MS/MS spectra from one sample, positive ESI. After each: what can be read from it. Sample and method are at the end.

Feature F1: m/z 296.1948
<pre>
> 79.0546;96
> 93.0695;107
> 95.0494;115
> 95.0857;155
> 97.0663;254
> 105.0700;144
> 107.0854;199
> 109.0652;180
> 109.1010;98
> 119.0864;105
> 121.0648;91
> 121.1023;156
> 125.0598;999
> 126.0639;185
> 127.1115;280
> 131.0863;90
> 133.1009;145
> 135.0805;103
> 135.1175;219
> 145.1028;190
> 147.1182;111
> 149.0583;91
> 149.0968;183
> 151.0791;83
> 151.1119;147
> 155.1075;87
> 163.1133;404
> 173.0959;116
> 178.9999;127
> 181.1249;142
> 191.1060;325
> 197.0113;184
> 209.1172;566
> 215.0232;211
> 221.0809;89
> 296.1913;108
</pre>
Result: Ion formula probably C17H27O4+. The selected precursor is its M+1 isotope peak. (p = 0.51). Retention 4.4 min.

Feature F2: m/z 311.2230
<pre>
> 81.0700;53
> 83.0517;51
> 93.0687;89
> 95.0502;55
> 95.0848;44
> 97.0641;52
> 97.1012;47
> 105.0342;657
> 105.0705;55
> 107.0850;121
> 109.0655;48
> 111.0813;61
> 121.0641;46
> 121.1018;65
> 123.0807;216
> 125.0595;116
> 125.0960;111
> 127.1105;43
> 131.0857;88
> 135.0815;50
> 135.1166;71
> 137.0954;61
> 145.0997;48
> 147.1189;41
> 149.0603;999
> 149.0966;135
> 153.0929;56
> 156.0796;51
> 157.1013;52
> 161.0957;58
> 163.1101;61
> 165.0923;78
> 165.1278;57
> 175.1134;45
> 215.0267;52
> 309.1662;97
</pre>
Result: Ion formula probably C18H31O4+. (p = 0.72). Retention 4.4 min.
Peak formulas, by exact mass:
165.1278 = C11H17O+
165.0923 = C10H13O2+
163.1101 = C11H15O+
161.0957 = C11H13O+
157.1013 = C12H13+
153.0929 = C9H13O2+
149.0966 = C10H13O+
149.0603 = C9H9O2+
145.0997 = C11H13+
137.0954 = C9H13O+
135.1166 = C10H15+
135.0815 = C9H11O+
131.0857 = C10H11+
127.1105 = C8H15O+
125.0960 = C8H13O+
125.0595 = C7H9O2+
123.0807 = C8H11O+
121.1018 = C9H13+
121.0641 = C8H9O+
111.0813 = C7H11O+
109.0655 = C7H9O+
107.0850 = C8H11+
105.0705 = C8H9+
105.0342 = C7H5O+
97.1012 = C7H13+
97.0641 = C6H9O+
95.0848 = C7H11+
95.0502 = C6H7O+
93.0687 = C7H9+
81.0700 = C6H9+

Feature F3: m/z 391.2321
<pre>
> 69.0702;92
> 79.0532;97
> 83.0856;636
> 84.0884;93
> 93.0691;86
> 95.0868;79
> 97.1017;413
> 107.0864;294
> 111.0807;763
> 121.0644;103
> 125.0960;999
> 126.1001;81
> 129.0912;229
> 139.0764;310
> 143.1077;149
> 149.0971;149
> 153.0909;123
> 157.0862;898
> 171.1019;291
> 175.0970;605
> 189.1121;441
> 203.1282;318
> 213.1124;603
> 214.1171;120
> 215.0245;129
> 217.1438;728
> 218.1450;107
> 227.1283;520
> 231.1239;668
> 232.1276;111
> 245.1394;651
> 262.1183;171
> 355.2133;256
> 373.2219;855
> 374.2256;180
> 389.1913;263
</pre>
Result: Ion formula probably C19H35O8+. Retention 4.4 min.
Peak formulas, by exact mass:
373.2219 = C19H33O7+ (loss of H2O)
355.2133 = C19H31O6+ (loss of 2 H2O)
245.1394 = C12H21O5+
231.1239 = C11H19O5+
227.1283 = C12H19O4+
217.1438 = C11H21O4+
213.1124 = C11H17O4+
203.1282 = C10H19O4+
189.1121 = C9H17O4+
175.0970 = C8H15O4+
171.1019 = C9H15O3+
157.0862 = C8H13O3+
153.0909 = C9H13O2+
149.0971 = C10H13O+
143.1077 = C8H15O2+
139.0764 = C8H11O2+
129.0912 = C7H13O2+
125.0960 = C8H13O+
121.0644 = C8H9O+
111.0807 = C7H11O+
107.0864 = C8H11+
97.1017 = C7H13+
95.0868 = C7H11+
93.0691 = C7H9+
83.0856 = C6H11+
79.0532 = C6H7+
69.0702 = C5H9+

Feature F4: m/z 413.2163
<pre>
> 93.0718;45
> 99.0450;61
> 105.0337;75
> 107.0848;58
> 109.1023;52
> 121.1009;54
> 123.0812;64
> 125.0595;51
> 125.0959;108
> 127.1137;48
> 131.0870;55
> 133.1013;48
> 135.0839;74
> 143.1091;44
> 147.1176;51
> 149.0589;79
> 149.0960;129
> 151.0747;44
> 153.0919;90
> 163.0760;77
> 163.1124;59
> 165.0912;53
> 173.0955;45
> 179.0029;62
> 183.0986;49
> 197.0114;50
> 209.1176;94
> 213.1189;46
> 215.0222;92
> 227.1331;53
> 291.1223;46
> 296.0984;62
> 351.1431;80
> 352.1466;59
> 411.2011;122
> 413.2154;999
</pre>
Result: Tentatively latrunculin B, CC1=CC(=O)OC2CC(CCC(C)C=CCC1)OC(O)(C1CSC(=O)N1)C2 or a related isomer (C20H29NO5S, [M+NH4]+). A better scan would help confirm this. (p = 0.68). Retention 4.4 min.
Chance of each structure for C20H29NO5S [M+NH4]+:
latrunculin B, CC1=CC(=O)OC2CC(CCC(C)C=CCC1)OC(O)(C1CSC(=O)N1)C2 (0.30)
COC1(C2CSC(=O)N2)CC2CC(CCCC=CCCC(C)=CC(=O)O2)O1 (0.03)
CC1(C)C=CCCC=CC(=O)OC2CC(CC1)OC(O)(C1CSC(=O)N1)C2 (0.03)
not listed (0.64)
Peak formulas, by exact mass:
413.2154 = C20H33N2O5S+ precursor
291.1223 = C16H19O5+
209.1176 = C12H17O3+
183.0986 = C5H15N2O5+
173.0955 = C12H13O+
165.0912 = C10H13O2+
163.1124 = C11H15O+
163.0760 = C10H11O2+
153.0919 = C9H13O2+
151.0747 = C9H11O2+
149.0960 = C10H13O+
149.0589 = C9H9O2+
147.1176 = C11H15+
135.0839 = C6H15OS+
133.1013 = C10H13+
131.0870 = C10H11+
125.0959 = C8H13O+
125.0595 = C7H9O2+
123.0812 = C8H11O+
121.1009 = C9H13+
109.1023 = C8H13+
107.0848 = C8H11+
105.0337 = C7H5O+
99.0450 = C5H7O2+
93.0718 = C7H9+

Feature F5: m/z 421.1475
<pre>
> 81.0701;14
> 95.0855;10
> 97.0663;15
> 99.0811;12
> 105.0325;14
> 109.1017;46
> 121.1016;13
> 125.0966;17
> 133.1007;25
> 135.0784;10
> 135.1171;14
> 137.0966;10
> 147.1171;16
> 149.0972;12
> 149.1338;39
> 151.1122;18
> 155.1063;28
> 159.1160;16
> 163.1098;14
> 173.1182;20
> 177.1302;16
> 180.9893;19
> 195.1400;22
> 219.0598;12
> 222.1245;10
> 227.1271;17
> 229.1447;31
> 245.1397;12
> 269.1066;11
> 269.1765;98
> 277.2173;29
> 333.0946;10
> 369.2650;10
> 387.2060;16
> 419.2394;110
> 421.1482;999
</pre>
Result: Ion formula probably C19H26NaO9+. A better scan would help confirm this. (p = 0.74). Retention 4.5 min.
Peak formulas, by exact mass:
421.1482 = C19H26NaO9+ precursor
269.1765 = C15H25O4+
245.1397 = C12H21O5+
229.1447 = C12H21O4+
195.1400 = C12H19O2+
173.1182 = C9H17O3+
155.1063 = C9H15O2+
151.1122 = C10H15O+
149.1338 = C11H17+
149.0972 = C10H13O+
147.1171 = C11H15+
137.0966 = C9H13O+
135.1171 = C10H15+
135.0784 = C7H12NaO+
125.0966 = C8H13O+
121.1016 = C9H13+
109.1017 = C8H13+
99.0811 = C6H11O+
97.0663 = C6H9O+
95.0855 = C7H11+
81.0701 = C6H9+

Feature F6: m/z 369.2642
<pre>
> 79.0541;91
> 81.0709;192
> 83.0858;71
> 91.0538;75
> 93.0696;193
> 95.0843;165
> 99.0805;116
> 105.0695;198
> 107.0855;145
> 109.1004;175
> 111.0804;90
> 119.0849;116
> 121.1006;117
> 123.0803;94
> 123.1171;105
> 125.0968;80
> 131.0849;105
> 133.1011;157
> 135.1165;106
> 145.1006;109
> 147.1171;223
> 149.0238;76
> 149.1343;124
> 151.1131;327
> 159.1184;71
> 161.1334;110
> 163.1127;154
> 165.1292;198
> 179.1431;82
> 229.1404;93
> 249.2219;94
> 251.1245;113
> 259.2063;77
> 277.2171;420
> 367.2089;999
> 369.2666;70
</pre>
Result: Likely formula C21H36O5 ([M+H]+, ion C21H37O5+). (p = 0.80). Retention 4.5 min.
Peak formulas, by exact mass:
369.2666 = C21H37O5+ precursor
277.2171 = C18H29O2+ (loss of C3H8O3)
259.2063 = C18H27O+
249.2219 = C17H29O+
179.1431 = C12H19O+
165.1292 = C11H17O+
163.1127 = C11H15O+
161.1334 = C12H17+
159.1184 = C12H15+
151.1131 = C10H15O+
149.1343 = C11H17+
149.0238 = C8H5O3+
147.1171 = C11H15+
145.1006 = C11H13+
135.1165 = C10H15+
133.1011 = C10H13+
131.0849 = C10H11+
125.0968 = C8H13O+
123.1171 = C9H15+
123.0803 = C8H11O+
121.1006 = C9H13+
119.0849 = C9H11+
111.0804 = C7H11O+
109.1004 = C8H13+
107.0855 = C8H11+
105.0695 = C8H9+
99.0805 = C6H11O+
95.0843 = C7H11+
93.0696 = C7H9+
91.0538 = C7H7+
83.0858 = C6H11+
81.0709 = C6H9+
79.0541 = C6H7+

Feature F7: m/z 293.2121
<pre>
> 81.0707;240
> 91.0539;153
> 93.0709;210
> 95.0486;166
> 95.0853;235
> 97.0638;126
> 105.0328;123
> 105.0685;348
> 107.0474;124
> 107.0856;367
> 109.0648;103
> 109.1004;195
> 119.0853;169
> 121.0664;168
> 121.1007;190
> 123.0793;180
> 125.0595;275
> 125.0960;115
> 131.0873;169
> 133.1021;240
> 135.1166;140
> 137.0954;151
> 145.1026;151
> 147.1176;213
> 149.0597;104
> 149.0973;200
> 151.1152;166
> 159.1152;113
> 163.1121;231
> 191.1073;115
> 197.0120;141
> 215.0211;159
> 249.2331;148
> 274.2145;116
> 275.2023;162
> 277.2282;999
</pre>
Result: Ion formula C18H29O3+; adduct and structure open. A better scan would help confirm this. (p = 0.97). Retention 4.5 min.
Peak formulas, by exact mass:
275.2023 = C18H27O2+ (loss of H2O)
191.1073 = C12H15O2+
163.1121 = C11H15O+
159.1152 = C12H15+
149.0973 = C10H13O+
149.0597 = C9H9O2+
147.1176 = C11H15+
145.1026 = C11H13+
137.0954 = C9H13O+
135.1166 = C10H15+
133.1021 = C10H13+
131.0873 = C10H11+
125.0960 = C8H13O+
125.0595 = C7H9O2+
123.0793 = C8H11O+
121.1007 = C9H13+
121.0664 = C8H9O+
119.0853 = C9H11+
109.1004 = C8H13+
109.0648 = C7H9O+
107.0856 = C8H11+
107.0474 = C7H7O+
105.0685 = C8H9+
105.0328 = C7H5O+
97.0638 = C6H9O+
95.0853 = C7H11+
95.0486 = C6H7O+
93.0709 = C7H9+
91.0539 = C7H7+
81.0707 = C6H9+

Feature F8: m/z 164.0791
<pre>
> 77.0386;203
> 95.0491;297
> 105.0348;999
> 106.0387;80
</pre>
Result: Ion formula C10H11O2+; adduct and structure open. The selected precursor is its M+1 isotope peak. (p = 0.97). Retention 4.5 min.

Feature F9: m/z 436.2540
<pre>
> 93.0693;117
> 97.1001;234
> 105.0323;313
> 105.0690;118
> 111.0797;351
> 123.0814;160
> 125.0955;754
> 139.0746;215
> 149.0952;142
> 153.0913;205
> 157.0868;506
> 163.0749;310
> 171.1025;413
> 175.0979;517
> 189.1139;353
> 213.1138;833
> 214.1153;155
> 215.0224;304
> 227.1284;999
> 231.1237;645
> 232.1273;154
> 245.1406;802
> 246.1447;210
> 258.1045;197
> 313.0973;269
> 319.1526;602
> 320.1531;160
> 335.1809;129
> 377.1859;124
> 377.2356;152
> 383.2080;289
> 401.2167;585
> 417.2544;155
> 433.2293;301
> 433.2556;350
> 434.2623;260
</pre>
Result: Ion formula probably C20H38NO9+. Retention 4.6 min.
Peak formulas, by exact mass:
401.2167 = C20H33O8+ (loss of H2O + NH3)
383.2080 = C20H31O7+ (loss of 2 H2O + NH3)
319.1526 = C18H23O5+
245.1406 = C12H21O5+
231.1237 = C11H19O5+
227.1284 = C12H19O4+
213.1138 = C11H17O4+
189.1139 = C9H17O4+
175.0979 = C8H15O4+
171.1025 = C9H15O3+
163.0749 = C10H11O2+
157.0868 = C8H13O3+
153.0913 = C9H13O2+
149.0952 = C10H13O+
139.0746 = C8H11O2+
125.0955 = C8H13O+
123.0814 = C8H11O+
111.0797 = C7H11O+
105.0690 = C8H9+
105.0323 = C7H5O+
97.1001 = C7H13+
93.0693 = C7H9+

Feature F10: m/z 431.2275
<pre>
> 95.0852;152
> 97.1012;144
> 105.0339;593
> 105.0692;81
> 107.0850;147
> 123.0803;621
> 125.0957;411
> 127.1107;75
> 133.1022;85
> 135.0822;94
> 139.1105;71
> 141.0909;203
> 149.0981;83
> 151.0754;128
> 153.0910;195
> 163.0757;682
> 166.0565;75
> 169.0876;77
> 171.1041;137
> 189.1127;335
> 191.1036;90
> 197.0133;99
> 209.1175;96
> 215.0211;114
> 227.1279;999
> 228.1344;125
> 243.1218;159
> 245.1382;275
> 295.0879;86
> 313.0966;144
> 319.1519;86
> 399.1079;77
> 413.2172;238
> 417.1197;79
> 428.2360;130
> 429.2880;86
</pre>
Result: Ion formula probably C21H35O9+. Retention 4.7 min.
Peak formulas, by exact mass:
413.2172 = C21H33O8+ (loss of H2O)
319.1519 = C18H23O5+
245.1382 = C12H21O5+
243.1218 = C12H19O5+
227.1279 = C12H19O4+
215.0211 = C8H7O7+
209.1175 = C12H17O3+
189.1127 = C9H17O4+
169.0876 = C9H13O3+
163.0757 = C10H11O2+
153.0910 = C9H13O2+
151.0754 = C9H11O2+
141.0909 = C8H13O2+
139.1105 = C9H15O+
135.0822 = C9H11O+
133.1022 = C10H13+
127.1107 = C8H15O+
125.0957 = C8H13O+
123.0803 = C8H11O+
107.0850 = C8H11+
105.0692 = C8H9+
105.0339 = C7H5O+
97.1012 = C7H13+
95.0852 = C7H11+

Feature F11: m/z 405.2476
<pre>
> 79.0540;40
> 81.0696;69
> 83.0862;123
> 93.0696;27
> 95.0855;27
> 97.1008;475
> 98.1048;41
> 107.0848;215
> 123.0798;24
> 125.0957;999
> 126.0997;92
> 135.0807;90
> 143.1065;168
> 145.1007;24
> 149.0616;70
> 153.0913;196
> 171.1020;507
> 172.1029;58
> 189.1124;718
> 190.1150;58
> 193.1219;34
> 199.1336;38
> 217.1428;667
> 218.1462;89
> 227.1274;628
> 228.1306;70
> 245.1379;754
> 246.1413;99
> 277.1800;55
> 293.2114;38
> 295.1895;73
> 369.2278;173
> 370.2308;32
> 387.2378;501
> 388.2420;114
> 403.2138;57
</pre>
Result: Ion formula probably C20H37O8+. Retention 4.7 min.
Peak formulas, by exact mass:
387.2378 = C20H35O7+ (loss of H2O)
369.2278 = C20H33O6+ (loss of 2 H2O)
295.1895 = C17H27O4+
277.1800 = C17H25O3+
245.1379 = C12H21O5+
227.1274 = C12H19O4+
217.1428 = C11H21O4+
189.1124 = C9H17O4+
171.1020 = C9H15O3+
153.0913 = C9H13O2+
149.0616 = C9H9O2+
143.1065 = C8H15O2+
135.0807 = C9H11O+
125.0957 = C8H13O+
107.0848 = C8H11+
97.1008 = C7H13+
83.0862 = C6H11+
81.0696 = C6H9+
79.0540 = C6H7+

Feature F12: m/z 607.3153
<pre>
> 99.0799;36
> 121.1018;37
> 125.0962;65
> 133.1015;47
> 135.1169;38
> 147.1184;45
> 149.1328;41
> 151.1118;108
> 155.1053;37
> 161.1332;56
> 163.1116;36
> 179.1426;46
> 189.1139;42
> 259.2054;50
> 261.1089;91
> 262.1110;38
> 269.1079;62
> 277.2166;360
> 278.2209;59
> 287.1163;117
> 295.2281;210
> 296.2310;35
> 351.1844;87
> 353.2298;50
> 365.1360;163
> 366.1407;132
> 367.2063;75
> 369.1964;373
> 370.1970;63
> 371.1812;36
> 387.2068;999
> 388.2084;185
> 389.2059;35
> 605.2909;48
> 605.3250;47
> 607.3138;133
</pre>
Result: Likely formula C33H42N4O7 ([M+H]+, ion C33H43N4O7+). A better scan would help confirm this. (p = 0.76). Retention 4.7 min.
Peak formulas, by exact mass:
607.3138 = C33H43N4O7+ precursor
367.2063 = C27H27O+
295.2281 = C18H31O3+
277.2166 = C18H29O2+
261.1089 = C10H17N2O6+
259.2054 = C18H27O+
179.1426 = C12H19O+
161.1332 = C12H17+
151.1118 = C10H15O+
149.1328 = C11H17+
147.1184 = C11H15+
133.1015 = C10H13+
125.0962 = C8H13O+

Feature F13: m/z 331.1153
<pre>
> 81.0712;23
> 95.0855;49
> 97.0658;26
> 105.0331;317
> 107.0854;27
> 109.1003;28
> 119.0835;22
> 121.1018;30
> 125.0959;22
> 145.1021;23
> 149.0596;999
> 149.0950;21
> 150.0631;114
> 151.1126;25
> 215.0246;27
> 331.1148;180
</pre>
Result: Likely formula C16H20O6 ([M+Na]+, ion C16H20NaO6+). (p = 0.81). Retention 4.8 min.
Chance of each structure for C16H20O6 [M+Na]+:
2-[2-(2-prop-2-enoyloxyethoxy)ethoxy]ethyl benzoate, C=CC(=O)OCCOCCOCCOC(=O)c1ccccc1 (0.09)
CCOC(=O)CC1(C2(c3ccccc3)OCCO2)OCCO1 (0.08)
not listed (0.83)
Peak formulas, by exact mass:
331.1148 = C16H20NaO6+ precursor
149.0596 = C9H9O2+
105.0331 = C7H5O+
95.0855 = C7H11+

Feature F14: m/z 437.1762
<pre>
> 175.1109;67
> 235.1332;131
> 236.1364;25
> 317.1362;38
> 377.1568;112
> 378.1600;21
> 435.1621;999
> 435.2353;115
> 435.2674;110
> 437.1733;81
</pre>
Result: Ion formula probably C20H30NaO9+. Retention 4.8 min.

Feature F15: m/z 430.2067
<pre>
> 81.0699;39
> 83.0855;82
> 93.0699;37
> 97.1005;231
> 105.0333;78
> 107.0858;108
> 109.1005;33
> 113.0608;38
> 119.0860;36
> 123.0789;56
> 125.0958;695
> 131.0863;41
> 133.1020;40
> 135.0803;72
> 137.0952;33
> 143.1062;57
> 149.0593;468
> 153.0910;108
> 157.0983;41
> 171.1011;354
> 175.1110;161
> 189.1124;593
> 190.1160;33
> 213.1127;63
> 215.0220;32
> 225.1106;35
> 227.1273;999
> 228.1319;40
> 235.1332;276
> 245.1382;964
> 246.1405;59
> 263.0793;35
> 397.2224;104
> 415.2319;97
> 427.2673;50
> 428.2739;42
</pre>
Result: Likely formula C20H28O9 ([M+NH4]+, ion C20H32NO9+). A better scan would help confirm this. (p = 0.88). Retention 4.8 min.
Peak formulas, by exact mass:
245.1382 = C12H21O5+
235.1332 = C14H19O3+
227.1273 = C12H19O4+
213.1127 = C11H17O4+
189.1124 = C9H17O4+
175.1110 = C12H15O+
171.1011 = C9H15O3+
153.0910 = C9H13O2+
149.0593 = C9H9O2+
143.1062 = C8H15O2+
135.0803 = C9H11O+
133.1020 = C10H13+
131.0863 = C10H11+
125.0958 = C8H13O+
123.0789 = C8H11O+
107.0858 = C8H11+
105.0333 = C7H5O+
97.1005 = C7H13+
83.0855 = C6H11+

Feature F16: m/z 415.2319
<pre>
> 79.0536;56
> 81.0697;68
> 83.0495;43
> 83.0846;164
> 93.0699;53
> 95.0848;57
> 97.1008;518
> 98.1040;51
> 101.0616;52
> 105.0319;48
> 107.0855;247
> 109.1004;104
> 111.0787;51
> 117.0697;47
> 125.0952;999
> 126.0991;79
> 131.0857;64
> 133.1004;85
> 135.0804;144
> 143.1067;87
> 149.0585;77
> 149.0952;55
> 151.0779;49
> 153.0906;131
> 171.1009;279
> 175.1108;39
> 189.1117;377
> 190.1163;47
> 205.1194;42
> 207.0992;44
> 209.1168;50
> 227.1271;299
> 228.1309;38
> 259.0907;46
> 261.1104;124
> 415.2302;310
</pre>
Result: Ion formula probably C21H35O8+. (p = 0.67). Retention 4.8 min.
Peak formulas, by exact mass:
415.2302 = C21H35O8+ precursor
227.1271 = C12H19O4+
209.1168 = C12H17O3+
207.0992 = C12H15O3+
189.1117 = C9H17O4+
171.1009 = C9H15O3+
153.0906 = C9H13O2+
149.0952 = C10H13O+
149.0585 = C9H9O2+
143.1067 = C8H15O2+
135.0804 = C9H11O+
133.1004 = C10H13+
131.0857 = C10H11+
125.0952 = C8H13O+
117.0697 = C9H9+
111.0787 = C7H11O+
109.1004 = C8H13+
107.0855 = C8H11+
105.0319 = C7H5O+
101.0616 = C5H9O2+
97.1008 = C7H13+
95.0848 = C7H11+
93.0699 = C7H9+
83.0846 = C6H11+
83.0495 = C5H7O+
81.0697 = C6H9+
79.0536 = C6H7+

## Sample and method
Species: Homo sapiens
MS platform: maXis
Preparation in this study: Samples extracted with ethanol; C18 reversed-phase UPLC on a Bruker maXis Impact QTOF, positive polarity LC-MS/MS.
Clinical group: healthy late preterm infant
Method: C18 RP-UPLC maXis Impact positive mode
Material: oral cavity swab
Accession: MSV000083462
